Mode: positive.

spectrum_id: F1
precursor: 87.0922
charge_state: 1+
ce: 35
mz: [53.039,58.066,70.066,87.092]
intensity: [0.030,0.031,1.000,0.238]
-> C4H11N2+; most likely C4H10N2 as [M+H]+. No structure assigned. It comes off at 10.3 min.
Chance of each structure for C4H10N2 [M+H]+: 2-methylprop-1-ene-1,1-diamine, CC(C)=C(N)N (11%); 1-imino-2-methylpropan-2-amine, CC(C)(N)C=N (4%); but-3-ene-1,1-diamine, C=CCC(N)N (4%); 2-(methylideneamino)propan-2-amine, C=NC(C)(C)N (4%); pyrrolidin-3-amine, NC1CCNC1 (3%); none of these (74%)
Peak formulas, by exact mass: 70.066 = C4H8N+ loss of NH3; 87.092 = C4H11N2+ precursor

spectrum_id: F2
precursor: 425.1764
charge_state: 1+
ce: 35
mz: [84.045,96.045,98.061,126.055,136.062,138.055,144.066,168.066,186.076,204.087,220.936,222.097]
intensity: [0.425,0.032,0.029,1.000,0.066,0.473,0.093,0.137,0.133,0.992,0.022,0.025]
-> [M+H]+ of C16H28N2O11; a weak lead is NAGOS-2, CC(=O)NC1C(O)OC(CO)C(OC2OC(CO)C(O)C(O)C2NC(C)=O)C1O or something close to it. Likely class: Organooxygen compounds. It comes off at 10.3 min.
Chance of each structure for C16H28N2O11 [M+H]+: NAGOS-2, CC(=O)NC1C(O)OC(CO)C(OC2OC(CO)C(O)C(O)C2NC(C)=O)C1O (35%); GlcpNAc-(1->3)-GalpNAc, CC(=O)NC1C(OC2C(O)C(CO)OC(O)C2NC(C)=O)OC(CO)C(O)C1O (20%); CC(=O)NC1C(O)OC(COC2OC(CO)C(O)C(O)C2NC(C)=O)C(O)C1O (5%); alpha-GalpNAc-(1->3)-GalfNAc, CC(=O)NC1C(OC2C(NC(C)=O)C(O)OC2C(O)CO)OC(CO)C(O)C1O (4%); none of these (36%)
Peak formulas, by exact mass: 84.045 = C4H6NO+; 126.055 = C6H8NO2+; 138.055 = C7H8NO2+; 144.066 = C6H10NO3+; 168.066 = C8H10NO3+; 186.076 = C8H12NO4+; 204.087 = C8H14NO5+

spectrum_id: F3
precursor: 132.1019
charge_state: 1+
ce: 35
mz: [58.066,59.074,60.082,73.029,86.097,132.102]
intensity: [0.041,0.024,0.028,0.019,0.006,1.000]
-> Likely Beta-alanine betaine, C[N+](C)(C)CCC(=O)[O-] or a close isomer (C6H13NO2, [M+H]+). Likely class: Organonitrogen compounds. It comes off at 10.3 min.
Chance of each structure for C6H13NO2 [M+H]+: Beta-alanine betaine, C[N+](C)(C)CCC(=O)[O-] (76%); none of these (24%)
Peak formulas, by exact mass: 58.066 = C3H8N+ dimethyliminium; 60.082 = C3H10N+ protonated trimethylamine; 73.029 = C3H5O2+ loss of C3H9N; 86.097 = C5H12N+ loss of CH2O2; 132.102 = C6H14NO2+ precursor

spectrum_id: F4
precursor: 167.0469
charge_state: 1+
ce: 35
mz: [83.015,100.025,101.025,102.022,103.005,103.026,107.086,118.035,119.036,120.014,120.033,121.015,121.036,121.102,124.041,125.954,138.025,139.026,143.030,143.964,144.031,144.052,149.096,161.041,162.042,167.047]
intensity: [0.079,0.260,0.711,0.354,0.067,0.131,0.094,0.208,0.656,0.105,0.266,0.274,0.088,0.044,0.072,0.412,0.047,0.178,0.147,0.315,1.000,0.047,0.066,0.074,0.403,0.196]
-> Ion formula probably C7H12KO2+. This ion alone may not settle the call. Much of the strong signal is not assigned to this ion. The spectrum may be mixed. It comes off at 10.3 min.

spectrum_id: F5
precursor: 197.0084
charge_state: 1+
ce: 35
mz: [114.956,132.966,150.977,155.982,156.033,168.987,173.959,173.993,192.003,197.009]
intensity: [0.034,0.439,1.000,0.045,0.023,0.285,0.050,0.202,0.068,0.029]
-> Likely inorganic or metal-containing ion. It comes off at 10.4 min.

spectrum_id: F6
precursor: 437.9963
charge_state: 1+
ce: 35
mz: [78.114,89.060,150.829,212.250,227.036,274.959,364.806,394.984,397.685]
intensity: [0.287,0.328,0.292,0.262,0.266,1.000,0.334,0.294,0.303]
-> Likely inorganic or metal-containing ion. It comes off at 10.4 min.

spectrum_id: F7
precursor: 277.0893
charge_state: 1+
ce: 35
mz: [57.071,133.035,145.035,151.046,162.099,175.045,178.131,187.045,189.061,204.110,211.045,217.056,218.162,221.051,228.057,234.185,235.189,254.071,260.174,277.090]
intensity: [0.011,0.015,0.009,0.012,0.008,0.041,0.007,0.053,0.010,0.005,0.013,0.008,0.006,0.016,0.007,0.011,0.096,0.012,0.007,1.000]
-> The ion is C9H18NaO8+. This ion alone may not settle the call. It comes off at 10.4 min.

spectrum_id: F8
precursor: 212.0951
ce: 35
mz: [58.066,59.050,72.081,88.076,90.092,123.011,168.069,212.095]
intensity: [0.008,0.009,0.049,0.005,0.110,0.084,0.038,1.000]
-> The ion is C7H18NO4S+. Likely class: Organic sulfonic acids and derivatives. It comes off at 10.4 min.
Chance of each structure for C7H17NO4S [M+H]+: C[N+](C)(CCO)CCCS(=O)(=O)[O-] (30%); none of these (70%)
Peak formulas, by exact mass: 58.066 = C3H8N+; 59.050 = C3H7O+; 72.081 = C4H10N+; 88.076 = C4H10NO+; 90.092 = C4H12NO+; 123.011 = C3H7O3S+ loss of C4H11NO; 168.069 = C5H14NO3S+ loss of C2H4O; 212.095 = C7H18NO4S+ precursor

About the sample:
Mass spectrometer: Q Exactive
Material: standard mix of compounds in water
Method: HILIC positive mode DDA
Run type: standard
Run details: sample source: Standards; chromatography: HILIC; SeQuant ZIC- pHILIC (150 x 2.1mm,5um)
Dataset: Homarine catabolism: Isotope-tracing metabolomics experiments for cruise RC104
